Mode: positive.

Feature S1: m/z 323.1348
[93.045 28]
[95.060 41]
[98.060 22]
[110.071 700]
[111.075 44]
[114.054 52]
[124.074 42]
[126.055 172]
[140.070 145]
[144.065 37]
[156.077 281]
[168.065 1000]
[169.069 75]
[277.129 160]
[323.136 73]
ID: Losses from the precursor: CH2O2 to 277.129. Candidate ion formulas, none certain: C14H19N4O5+, score 0.58. If right, neutral C14H18N4O5, [M+H]+. If C14H19N4O5+: fragment formulas: 277.129 C13H17N4O3+, 168.065 C8H10NO3+, 156.077 C6H10N3O2+, 126.055 C6H8NO2+, 114.054 C5H8NO2+, 110.071 C5H8N3+, 95.060 C5H7N2+. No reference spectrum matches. RT = 0.4 min

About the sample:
Source given for the study: food metagenome
Acquired on: maXis
Run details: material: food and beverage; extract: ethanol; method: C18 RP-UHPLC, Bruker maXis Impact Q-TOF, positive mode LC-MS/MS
Study: Global Foodomics dataset 3500
